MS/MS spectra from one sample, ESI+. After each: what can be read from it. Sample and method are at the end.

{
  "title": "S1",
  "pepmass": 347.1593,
  "ions": [[199.121,6.59,"C13H15N2+"],[212.103,9.58],[227.083,16.28,"C13H11N2O2+"],[227.115,26.83],[239.074,5.38],[240.094,13.99],[241.051,5.49],[241.094,14.33],[255.111,100.00,"C15H15N2O2+"],[256.113,11.46],[268.083,6.62],[283.106,9.66,"C16H15N2O3+"],[302.255,5.66],[331.259,5.28]]
}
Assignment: Tentative composition C18H23N2O5+. Confidence 0.55. Elutes at 233 s.

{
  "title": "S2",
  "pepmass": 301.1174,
  "ions": [[187.087,10.67,"C11H11N2O+"],[198.084,28.37],[210.092,13.07,"C14H12NO+"],[212.091,31.59,"C10H14NO4+"],[213.101,43.68,"C13H13N2O+"],[225.065,18.85,"C13H9N2O2+"],[226.077,67.53],[227.078,13.84],[227.119,27.61,"C14H15N2O+"],[229.093,13.81],[240.087,27.20],[241.096,100.00,"C14H13N2O2+"],[242.101,27.81],[255.107,39.16]]
}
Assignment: Likely formula C16H16N2O4 ([M+H]+, ion C16H17N2O4+). Confidence 0.74. Elutes at 240 s.

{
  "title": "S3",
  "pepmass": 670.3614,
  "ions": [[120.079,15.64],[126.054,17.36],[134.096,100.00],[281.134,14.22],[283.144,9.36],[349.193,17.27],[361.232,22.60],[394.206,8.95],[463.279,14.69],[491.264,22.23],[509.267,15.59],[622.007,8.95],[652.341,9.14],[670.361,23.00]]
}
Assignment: Low-mass fragments fit 134.096 C9H12N+. Elutes at 234 s.

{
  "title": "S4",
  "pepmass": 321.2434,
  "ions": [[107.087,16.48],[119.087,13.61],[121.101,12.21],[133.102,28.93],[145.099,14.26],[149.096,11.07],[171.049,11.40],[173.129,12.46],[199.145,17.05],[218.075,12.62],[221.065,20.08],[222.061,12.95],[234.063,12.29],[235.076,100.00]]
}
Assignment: Tentative composition C20H33O3+. This scan alone may not settle the call. Some main peaks are unassigned, so the spectrum may be mixed. Elutes at 247 s.

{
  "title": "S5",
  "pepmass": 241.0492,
  "ions": [[128.059,5.87],[129.071,8.42],[131.050,12.06],[139.053,9.89,"C11H7+"],[149.024,15.56,"C8H5O3+"],[157.066,51.46,"C11H9O+"],[158.065,5.55],[159.045,14.94,"C10H7O2+"],[184.052,6.29],[185.058,23.11,"C12H9O2+"],[187.040,100.00,"C11H7O3+"],[188.044,11.35],[213.053,26.17,"C13H9O3+"],[241.048,36.60,"C14H9O4+ precursor"]]
}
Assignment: Likely formula C14H8O4 ([M+H]+, ion C14H9O4+). Confidence 0.76. Elutes at 250 s.
Structure candidates for C14H8O4 [M+H]+, most likely first: 5,8-dihydroxyanthracene-1,4-dione, O=C1C=CC(=O)c2cc3c(O)ccc(O)c3cc21 11%; 5,9-dihydroxyanthracene-1,4-dione, O=C1C=CC(=O)c2c1cc1c(O)cccc1c2O 7%; 6-(furan-2-yloxy)naphthalene-1,4-dione, O=C1C=CC(=O)c2cc(Oc3ccco3)ccc21 3%; O=C1C=CC(=O)c2c1ccc1c(O)ccc(O)c21 (in silico) 3%; none of these 76%

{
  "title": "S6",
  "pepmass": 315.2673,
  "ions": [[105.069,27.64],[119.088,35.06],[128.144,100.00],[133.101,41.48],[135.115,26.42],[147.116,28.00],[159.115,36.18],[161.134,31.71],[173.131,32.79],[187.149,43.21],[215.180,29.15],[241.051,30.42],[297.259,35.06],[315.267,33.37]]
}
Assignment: Composition C22H35O+; not identified further. This scan alone may not settle the call. Some main peaks are unassigned, so the spectrum may be mixed. Elutes at 266 s.

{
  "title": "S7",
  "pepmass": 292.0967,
  "ions": [[248.068,58.06,"C16H10NO2+"],[249.069,10.16],[260.072,7.49],[263.053,5.25],[276.063,32.76,"C17H10NO3+"],[277.073,100.00],[278.076,21.06],[292.095,62.26,"C18H14NO3+ precursor"]]
}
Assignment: Tentatively Lysicamine, COc1cc2ccnc3c2c(c1OC)-c1ccccc1C3=O or a related isomer (C18H13NO3, [M+H]+). Confidence 0.63. Elutes at 248 s.
Structure candidates for C18H13NO3 [M+H]+, most likely first: Lysicamine, COc1cc2ccnc3c2c(c1OC)-c1ccccc1C3=O 29%; Pareitropone, COc1cc2ccnc3c2c(c1OC)-c1ccc(=O)ccc1-3 7%; COc1cc2ccnc3c2c(c1OC)-c1cccc(=O)cc1-3 5%; COc1cc2ccnc3c2c(c1OC)C(=O)c1ccccc1-3 5%; none of these 54%

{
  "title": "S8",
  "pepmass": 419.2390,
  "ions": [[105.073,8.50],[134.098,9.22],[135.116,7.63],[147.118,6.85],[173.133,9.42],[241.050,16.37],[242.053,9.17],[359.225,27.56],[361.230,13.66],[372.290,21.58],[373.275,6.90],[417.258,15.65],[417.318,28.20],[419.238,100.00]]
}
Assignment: Tentative composition C22H36NaO6+. This scan alone may not settle the call. Elutes at 269 s.

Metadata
Source given for the study: animalia
MS platform: maXis
Preparation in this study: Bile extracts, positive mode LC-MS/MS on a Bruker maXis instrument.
Method: positive mode LC-MS/MS, maXis
Material: bile
Dataset: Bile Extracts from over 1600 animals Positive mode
Keywords: Bile Acids, Animals, Bile Salts
